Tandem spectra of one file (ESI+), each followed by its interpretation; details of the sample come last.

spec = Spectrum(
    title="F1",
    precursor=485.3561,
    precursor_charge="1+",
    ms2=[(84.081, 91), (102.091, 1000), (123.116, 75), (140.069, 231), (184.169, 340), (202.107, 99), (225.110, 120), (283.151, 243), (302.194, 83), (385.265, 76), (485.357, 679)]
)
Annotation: [M+H]+ of C26H48N2O6; a weak lead is CC1(C)CC(OC(=O)CCC(=O)OC2CC(C)(C)N(CCO)C(C)(C)C2)CC(C)(C)N1CCO or something close to it. Confidence 0.52. RT 1.3 min.
Peak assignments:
- 84.081 = C5H10N+
- 102.091 = C5H12NO+
- 123.116 = C9H15+
- 184.169 = C11H22NO+
- 202.107 = C9H16NO4+
- 485.357 = C26H49N2O6+ precursor
Ranked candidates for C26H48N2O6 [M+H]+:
- CC1(C)CC(OC(=O)CCC(=O)OC2CC(C)(C)N(CCO)C(C)(C)C2)CC(C)(C)N1CCO (0.39)
- CCON1C(C)(C)CC(OC(=O)CCC(=O)OC2CC(C)(C)N(OCC)C(C)(C)C2)CC1(C)C (0.06)
- none of these (0.55)

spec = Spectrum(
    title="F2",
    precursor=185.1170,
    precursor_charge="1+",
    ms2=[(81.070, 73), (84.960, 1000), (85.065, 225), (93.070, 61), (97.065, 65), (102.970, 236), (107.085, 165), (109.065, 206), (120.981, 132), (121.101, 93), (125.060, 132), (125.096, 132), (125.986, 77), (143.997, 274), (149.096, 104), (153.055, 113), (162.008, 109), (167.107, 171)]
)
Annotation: Ion C10H17O3+, likely [M+H]+ of C10H16O3; structure open. Some main peaks are unassigned, so the spectrum may be mixed. RT 1.3 min.

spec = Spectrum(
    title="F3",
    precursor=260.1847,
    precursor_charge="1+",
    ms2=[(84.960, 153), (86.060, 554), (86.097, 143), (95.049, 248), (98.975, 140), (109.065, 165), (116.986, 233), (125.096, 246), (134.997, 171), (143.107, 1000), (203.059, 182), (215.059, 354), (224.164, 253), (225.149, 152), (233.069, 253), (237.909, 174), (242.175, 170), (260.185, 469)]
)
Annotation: Tentative composition C13H26NO4+. This scan alone may not settle the call. Confidence 0.86. RT 1.3 min.
Peak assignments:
- 86.060 = C4H8NO+ (C9H18O3 lost)
- 86.097 = C5H12N+ (C8H14O4 lost)
- 95.049 = C6H7O+ (C7H19NO3 lost)
- 109.065 = C7H9O+ (C6H17NO3 lost)
- 143.107 = C8H15O2+ (C5H11NO2 lost)
- 224.164 = C13H22NO2+ (2 H2O lost)
- 225.149 = C13H21O3+ (H2O + NH3 lost)
- 242.175 = C13H24NO3+ (H2O lost)
- 260.185 = C13H26NO4+ precursor

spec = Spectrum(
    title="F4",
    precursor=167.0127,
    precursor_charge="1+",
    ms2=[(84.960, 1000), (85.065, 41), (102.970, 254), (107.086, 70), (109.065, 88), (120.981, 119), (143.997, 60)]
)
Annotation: Reads as inorganic or metal-containing ion. Confidence 0.80. RT 1.3 min.

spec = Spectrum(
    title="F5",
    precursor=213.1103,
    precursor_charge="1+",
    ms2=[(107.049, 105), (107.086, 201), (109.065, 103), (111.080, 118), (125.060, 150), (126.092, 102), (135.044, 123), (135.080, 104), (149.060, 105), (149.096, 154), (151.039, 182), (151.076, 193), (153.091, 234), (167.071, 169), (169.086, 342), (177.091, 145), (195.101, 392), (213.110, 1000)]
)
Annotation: Tentative composition C9H18NaO4+. The call may need more than this one scan. RT 1.3 min.

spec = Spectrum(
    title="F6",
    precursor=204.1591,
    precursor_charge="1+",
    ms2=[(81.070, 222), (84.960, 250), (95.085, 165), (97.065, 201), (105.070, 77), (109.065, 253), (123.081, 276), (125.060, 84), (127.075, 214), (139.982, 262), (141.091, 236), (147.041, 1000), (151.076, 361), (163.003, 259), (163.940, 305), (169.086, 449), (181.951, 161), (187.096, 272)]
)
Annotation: Ion C10H22NO3+, likely [M+NH4]+ of C10H18O3; structure open. Some main peaks are unassigned, so the spectrum may be mixed. RT 1.3 min.

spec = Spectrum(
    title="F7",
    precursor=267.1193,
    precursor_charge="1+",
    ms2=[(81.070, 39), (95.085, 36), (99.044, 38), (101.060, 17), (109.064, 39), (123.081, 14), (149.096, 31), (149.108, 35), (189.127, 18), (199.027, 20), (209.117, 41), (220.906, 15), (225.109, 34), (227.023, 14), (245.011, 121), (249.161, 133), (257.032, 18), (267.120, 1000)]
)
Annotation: Tentative composition C12H20NaO5+. This scan alone may not settle the call. RT 1.3 min.

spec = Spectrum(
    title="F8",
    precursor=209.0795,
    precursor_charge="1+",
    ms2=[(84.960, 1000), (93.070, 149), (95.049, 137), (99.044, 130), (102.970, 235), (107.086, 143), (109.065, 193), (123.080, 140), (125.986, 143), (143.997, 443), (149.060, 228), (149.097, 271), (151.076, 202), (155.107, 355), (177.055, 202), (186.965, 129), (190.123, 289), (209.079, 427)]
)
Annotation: Precursor loses C2H4O2 to 149.060. Small ions: 149.097 C10H13O+, 107.086 C8H11+, 93.070 C7H9+. RT 1.4 min.

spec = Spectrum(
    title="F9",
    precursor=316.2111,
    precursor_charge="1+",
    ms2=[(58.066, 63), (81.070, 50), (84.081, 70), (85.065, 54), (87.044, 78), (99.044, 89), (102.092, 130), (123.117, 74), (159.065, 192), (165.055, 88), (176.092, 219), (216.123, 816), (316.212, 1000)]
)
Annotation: Tentatively COC(=O)CCC(=O)OCCN1C(C)(C)CC(O)CC1(C)C (C16H29NO5, [M+H]+). Confidence 0.63. RT 1.4 min.
Peak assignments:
- 58.066 = C3H8N+
- 81.070 = C6H9+
- 84.081 = C5H10N+
- 85.065 = C5H9O+
- 87.044 = C4H7O2+
- 99.044 = C5H7O2+
- 102.092 = C5H12NO+
- 123.117 = C9H15+ (C7H15NO5 lost)
- 159.065 = C7H11O4+ (C9H19NO lost)
- 165.055 = C9H9O3+ (C7H21NO2 lost)
- 176.092 = C7H14NO4+ (C9H16O lost)
- 216.123 = C10H18NO4+ (C6H12O lost)
- 316.212 = C16H30NO5+ precursor
Ranked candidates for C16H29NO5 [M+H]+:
- COC(=O)CCC(=O)OCCN1C(C)(C)CC(O)CC1(C)C (0.63)
- C=C(CC(=O)OC)OOCCN1C(C)(C)CC(O)CC1(C)C (0.06)
- COC(=O)CCC(=O)OCCN1C(C)(C)CCC(O)C1(C)C (0.03)
- none of these (0.28)

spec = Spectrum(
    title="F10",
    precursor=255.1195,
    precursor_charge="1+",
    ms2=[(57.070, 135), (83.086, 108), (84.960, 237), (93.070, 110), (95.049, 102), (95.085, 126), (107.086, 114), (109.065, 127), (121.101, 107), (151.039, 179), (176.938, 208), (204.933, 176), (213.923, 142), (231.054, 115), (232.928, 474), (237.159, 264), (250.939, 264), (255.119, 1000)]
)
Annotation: Tentative composition C11H20NaO5+. RT 1.4 min.

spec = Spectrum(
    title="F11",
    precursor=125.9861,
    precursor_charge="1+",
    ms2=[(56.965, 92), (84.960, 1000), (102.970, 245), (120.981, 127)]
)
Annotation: Reads as calcium adduct ion (CaC3H4NO2+). Confidence 0.65. RT 1.4 min.

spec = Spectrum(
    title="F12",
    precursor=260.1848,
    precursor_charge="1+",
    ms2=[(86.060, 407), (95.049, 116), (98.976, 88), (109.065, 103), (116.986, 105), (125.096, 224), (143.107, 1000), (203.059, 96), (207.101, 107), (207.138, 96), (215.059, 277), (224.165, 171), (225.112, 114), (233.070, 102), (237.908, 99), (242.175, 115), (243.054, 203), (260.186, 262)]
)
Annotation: Tentative composition C13H26NO4+. This scan alone may not settle the call. Confidence 0.88. RT 1.4 min.
Peak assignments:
- 86.060 = C4H8NO+ (C9H18O3 lost)
- 95.049 = C6H7O+ (C7H19NO3 lost)
- 109.065 = C7H9O+ (C6H17NO3 lost)
- 143.107 = C8H15O2+ (C5H11NO2 lost)
- 207.138 = C13H19O2+ (2 H2O + NH3 lost)
- 224.165 = C13H22NO2+ (2 H2O lost)
- 242.175 = C13H24NO3+ (H2O lost)
- 260.186 = C13H26NO4+ precursor

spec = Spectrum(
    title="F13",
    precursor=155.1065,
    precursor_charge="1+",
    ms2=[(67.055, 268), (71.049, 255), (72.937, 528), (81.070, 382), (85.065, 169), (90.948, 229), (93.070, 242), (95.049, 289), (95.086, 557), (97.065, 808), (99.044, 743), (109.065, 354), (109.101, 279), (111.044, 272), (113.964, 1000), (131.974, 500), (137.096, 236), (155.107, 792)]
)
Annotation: Composition C9H15O2+; not identified further. Possibly formed in the source. Confidence 1.00. RT 1.5 min.
Peak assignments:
- 67.055 = C5H7+ (C4H8O2 lost)
- 71.049 = C4H7O+ (C5H8O lost)
- 81.070 = C6H9+ (C3H6O2 lost)
- 85.065 = C5H9O+ (C4H6O lost)
- 93.070 = C7H9+ (C2H6O2 lost)
- 95.049 = C6H7O+ (C3H8O lost)
- 95.086 = C7H11+ (C2H4O2 lost)
- 97.065 = C6H9O+ (C3H6O lost)
- 99.044 = C5H7O2+ (C4H8 lost)
- 109.065 = C7H9O+ (C2H6O lost)
- 109.101 = C8H13+ (CH2O2 lost)
- 111.044 = C6H7O2+ (C3H8 lost)
- 137.096 = C9H13O+ (H2O lost)
- 155.107 = C9H15O2+ precursor

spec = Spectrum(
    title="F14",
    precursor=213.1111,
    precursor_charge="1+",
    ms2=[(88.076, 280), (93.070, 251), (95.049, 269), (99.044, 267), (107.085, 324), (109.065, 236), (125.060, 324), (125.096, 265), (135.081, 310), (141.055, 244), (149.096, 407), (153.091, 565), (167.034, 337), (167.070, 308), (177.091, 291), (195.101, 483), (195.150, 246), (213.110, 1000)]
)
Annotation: Precursor loses H2O to 195.101, C2H6O to 167.070, C2H4O2 to 153.091, CH2O2 + H2O to 149.096. Small ions: 149.096 C10H13O+, 107.085 C8H11+, 93.070 C7H9+, 88.076 C4H10NO+. RT 1.5 min.

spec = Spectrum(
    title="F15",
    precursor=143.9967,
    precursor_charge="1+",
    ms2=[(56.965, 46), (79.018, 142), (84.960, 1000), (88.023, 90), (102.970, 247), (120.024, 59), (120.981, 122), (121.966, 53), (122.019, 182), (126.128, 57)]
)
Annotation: Reads as inorganic or metal-containing ion. This scan alone may not settle the call. Confidence 0.78. RT 1.5 min.

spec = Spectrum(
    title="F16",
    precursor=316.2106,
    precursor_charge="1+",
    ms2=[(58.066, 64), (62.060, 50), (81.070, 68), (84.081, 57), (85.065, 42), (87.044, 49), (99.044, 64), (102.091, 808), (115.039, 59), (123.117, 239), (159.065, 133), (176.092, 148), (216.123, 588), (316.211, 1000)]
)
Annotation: Tentatively COC(=O)CCC(=O)OCCN1C(C)(C)CC(O)CC1(C)C (C16H29NO5, [M+H]+). Likely class: Fatty Acyls. Confidence 0.61. RT 1.6 min.
Peak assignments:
- 58.066 = C3H8N+
- 62.060 = C2H8NO+
- 81.070 = C6H9+
- 84.081 = C5H10N+
- 85.065 = C5H9O+
- 87.044 = C4H7O2+
- 99.044 = C5H7O2+
- 102.091 = C5H12NO+
- 115.039 = C5H7O3+
- 123.117 = C9H15+ (C7H15NO5 lost)
- 159.065 = C7H11O4+ (C9H19NO lost)
- 176.092 = C7H14NO4+ (C9H16O lost)
- 216.123 = C10H18NO4+ (C6H12O lost)
- 316.211 = C16H30NO5+ precursor
Ranked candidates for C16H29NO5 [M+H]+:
- COC(=O)CCC(=O)OCCN1C(C)(C)CC(O)CC1(C)C (0.61)
- C=C(CC(=O)OC)OOCCN1C(C)(C)CC(O)CC1(C)C (0.07)
- COC(=O)CCC(=O)OCCN1C(C)(C)CCC(O)C1(C)C (0.05)
- none of these (0.27)

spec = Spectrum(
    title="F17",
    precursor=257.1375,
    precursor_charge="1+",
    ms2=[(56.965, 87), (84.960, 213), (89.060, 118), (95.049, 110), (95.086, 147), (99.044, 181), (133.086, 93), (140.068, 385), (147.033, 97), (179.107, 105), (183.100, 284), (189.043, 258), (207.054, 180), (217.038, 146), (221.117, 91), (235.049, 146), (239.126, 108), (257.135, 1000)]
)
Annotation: Precursor loses 2 H2O to 221.117, C6H10O5 to 95.086. Small ions: 99.044 C5H7O2+, 95.086 C7H11+, 89.060 C4H9O2+. Commonly read as 89.060 (polyethylene glycol unit), though other structures fit. RT 1.6 min.

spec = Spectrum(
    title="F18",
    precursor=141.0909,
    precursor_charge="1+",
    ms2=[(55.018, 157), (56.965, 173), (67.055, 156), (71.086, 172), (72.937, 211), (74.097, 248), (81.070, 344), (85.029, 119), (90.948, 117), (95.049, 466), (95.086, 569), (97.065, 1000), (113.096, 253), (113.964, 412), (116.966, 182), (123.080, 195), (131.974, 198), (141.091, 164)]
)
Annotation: Ion C8H13O2+, likely [M+H]+ of C8H12O2; structure open. Confidence 0.75. RT 1.6 min.
Peak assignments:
- 55.018 = C3H3O+ (C5H10O lost)
- 67.055 = C5H7+ (C3H6O2 lost)
- 71.086 = C5H11+ (C3H2O2 lost)
- 81.070 = C6H9+ (C2H4O2 lost)
- 85.029 = C4H5O2+ (C4H8 lost)
- 95.049 = C6H7O+ (C2H6O lost)
- 95.086 = C7H11+ (CH2O2 lost)
- 97.065 = C6H9O+ (C2H4O lost)
- 113.096 = C7H13O+ (CO lost)
- 141.091 = C8H13O2+ precursor

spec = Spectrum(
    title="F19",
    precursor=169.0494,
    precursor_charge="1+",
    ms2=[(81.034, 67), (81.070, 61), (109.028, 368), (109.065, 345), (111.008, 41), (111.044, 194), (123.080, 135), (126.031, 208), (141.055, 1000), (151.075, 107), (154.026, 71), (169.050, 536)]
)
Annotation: Likely 2,6-Dimethoxyquinone, COC1=CC(=O)C=C(OC)C1=O (C8H8O4, [M+H]+). Likely class: Organooxygen compounds. Confidence 0.71. RT 1.6 min.
Peak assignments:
- 81.034 = C5H5O+ (C3H4O3 lost)
- 81.070 = C6H9+ (C2O4 lost)
- 109.028 = C6H5O2+ (C2H4O2 lost)
- 111.008 = C5H3O3+ (C3H6O lost)
- 111.044 = C6H7O2+ (C2H2O2 lost)
- 126.031 = C6H6O3+•
- 141.055 = C7H9O3+ (CO lost)
- 169.050 = C8H9O4+ precursor
Ranked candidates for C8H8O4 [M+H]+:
- 2,6-Dimethoxyquinone, COC1=CC(=O)C=C(OC)C1=O (0.71)
- 2,5-Dimethoxy-1,4-benzoquinone, COC1=CC(=O)C(OC)=CC1=O (0.08)
- 3,5-dimethoxycyclohexa-3,5-diene-1,2-dione, COC1=CC(=O)C(=O)C(OC)=C1 (0.03)
- 4,5-dimethoxycyclohexa-3,5-diene-1,2-dione, COC1=CC(=O)C(=O)C=C1OC (0.03)
- none of these (0.15)

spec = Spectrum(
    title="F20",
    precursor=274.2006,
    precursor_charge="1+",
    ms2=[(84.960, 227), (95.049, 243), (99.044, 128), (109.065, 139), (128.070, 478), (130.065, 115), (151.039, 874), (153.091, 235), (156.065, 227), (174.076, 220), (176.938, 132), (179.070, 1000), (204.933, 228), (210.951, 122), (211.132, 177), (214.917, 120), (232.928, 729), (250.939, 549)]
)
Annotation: Tentative composition C14H28NO4+. This scan alone may not settle the call. Some main peaks are unassigned, so the spectrum may be mixed. RT 1.7 min.

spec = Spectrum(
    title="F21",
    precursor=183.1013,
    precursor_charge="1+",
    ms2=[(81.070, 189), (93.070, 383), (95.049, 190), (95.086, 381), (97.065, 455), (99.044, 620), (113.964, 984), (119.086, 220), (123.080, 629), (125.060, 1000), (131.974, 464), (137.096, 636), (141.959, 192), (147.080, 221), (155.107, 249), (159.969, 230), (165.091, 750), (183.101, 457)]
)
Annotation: Ion C10H15O3+, likely [M+H]+ of C10H14O3; structure open. Confidence 0.84. RT 1.7 min.
Peak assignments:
- 81.070 = C6H9+ (C4H6O3 lost)
- 93.070 = C7H9+ (C3H6O3 lost)
- 95.049 = C6H7O+ (C4H8O2 lost)
- 95.086 = C7H11+ (C3H4O3 lost)
- 97.065 = C6H9O+ (C4H6O2 lost)
- 99.044 = C5H7O2+ (C5H8O lost)
- 119.086 = C9H11+ (CH2O2 + H2O lost)
- 125.060 = C7H9O2+ (C3H6O lost)
- 137.096 = C9H13O+ (CH2O2 lost)
- 147.080 = C10H11O+ (2 H2O lost)
- 155.107 = C9H15O2+ (CO lost)
- 165.091 = C10H13O2+ (H2O lost)
- 183.101 = C10H15O3+ precursor

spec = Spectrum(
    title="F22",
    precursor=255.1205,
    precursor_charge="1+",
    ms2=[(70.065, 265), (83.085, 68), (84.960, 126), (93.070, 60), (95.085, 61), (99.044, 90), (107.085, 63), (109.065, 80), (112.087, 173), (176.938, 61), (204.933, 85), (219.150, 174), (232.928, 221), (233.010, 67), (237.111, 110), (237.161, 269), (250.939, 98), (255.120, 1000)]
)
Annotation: Precursor loses H2O to 237.111. Small ions: 107.085 C8H11+, 95.085 C7H11+, 93.070 C7H9+, 83.085 C6H11+, 70.065 C4H8N+. Commonly read as 70.065 (proline immonium), though other structures fit. RT 1.7 min.

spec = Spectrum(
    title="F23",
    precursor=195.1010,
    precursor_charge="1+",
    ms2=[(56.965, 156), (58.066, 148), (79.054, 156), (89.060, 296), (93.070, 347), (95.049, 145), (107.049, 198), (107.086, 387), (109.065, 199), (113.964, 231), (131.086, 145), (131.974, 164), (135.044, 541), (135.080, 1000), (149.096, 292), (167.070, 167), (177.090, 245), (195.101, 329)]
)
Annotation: Ion C11H15O3+, likely [M+H]+ of C11H14O3; structure open. Confidence 0.80. RT 1.7 min.
Peak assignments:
- 79.054 = C6H7+ (C5H8O3 lost)
- 93.070 = C7H9+ (C4H6O3 lost)
- 95.049 = C6H7O+ (C5H8O2 lost)
- 107.049 = C7H7O+ (C4H8O2 lost)
- 107.086 = C8H11+ (C3H4O3 lost)
- 109.065 = C7H9O+ (C4H6O2 lost)
- 131.086 = C10H11+ (CH2O2 + H2O lost)
- 135.044 = C8H7O2+ (C3H8O lost)
- 135.080 = C9H11O+ (C2H4O2 lost)
- 149.096 = C10H13O+ (CH2O2 lost)
- 167.070 = C9H11O3+ (C2H4 lost)
- 177.090 = C11H13O2+ (H2O lost)
- 195.101 = C11H15O3+ precursor

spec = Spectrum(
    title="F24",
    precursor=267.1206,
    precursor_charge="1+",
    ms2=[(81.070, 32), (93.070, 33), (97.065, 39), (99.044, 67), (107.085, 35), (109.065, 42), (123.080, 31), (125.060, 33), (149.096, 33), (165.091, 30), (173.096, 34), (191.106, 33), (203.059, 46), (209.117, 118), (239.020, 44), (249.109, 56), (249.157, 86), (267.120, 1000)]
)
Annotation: Tentative composition C12H20NaO5+. This scan alone may not settle the call. Confidence 0.78. RT 1.7 min.
Peak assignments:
- 81.070 = C6H9+ (C6H11NaO5 lost)
- 93.070 = C7H9+ (C5H11NaO5 lost)
- 97.065 = C6H9O+ (C6H11NaO4 lost)
- 99.044 = C5H7O2+ (C7H13NaO3 lost)
- 107.085 = C8H11+ (C4H9NaO5 lost)
- 109.065 = C7H9O+ (C5H11NaO4 lost)
- 125.060 = C7H9O2+ (C5H11NaO3 lost)
- 149.096 = C10H13O+ (C2H7NaO4 lost)
- 165.091 = C10H13O2+ (C2H7NaO3 lost)
- 173.096 = C12H13O+ (H7NaO4 lost)
- 191.106 = C12H15O2+ (H5NaO3 lost)
- 209.117 = C12H17O3+ (H3NaO2 lost)
- 249.109 = C12H18NaO4+ (H2O lost)
- 267.120 = C12H20NaO5+ precursor

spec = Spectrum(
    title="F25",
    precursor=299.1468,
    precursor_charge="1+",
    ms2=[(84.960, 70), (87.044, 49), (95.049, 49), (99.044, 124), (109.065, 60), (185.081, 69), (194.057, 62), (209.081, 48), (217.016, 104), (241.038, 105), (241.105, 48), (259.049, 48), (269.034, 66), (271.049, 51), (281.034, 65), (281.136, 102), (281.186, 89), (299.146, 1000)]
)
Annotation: Ion C13H24NaO6+, likely [M+Na]+ of C13H24O6; structure open. This scan alone may not settle the call. Confidence 0.81. RT 1.8 min.
Peak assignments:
- 87.044 = C4H7O2+
- 95.049 = C6H7O+
- 99.044 = C5H7O2+
- 109.065 = C7H9O+ (C6H15NaO5 lost)
- 185.081 = C9H13O4+ (C4H11NaO2 lost)
- 241.105 = C10H18NaO5+ (C3H6O lost)
- 281.136 = C13H22NaO5+ (H2O lost)
- 299.146 = C13H24NaO6+ precursor

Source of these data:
Sample origin: Homo sapiens
Instrument: Q Exactive
Clinical group: healthy
Method: C18 positive ESI, Q Exactive
Material: anal region
Extract: ethanol-water (9:1)
Study: Amerindians UrbanizationGradient
Keywords: feces, urine, skin, urban
MassIVE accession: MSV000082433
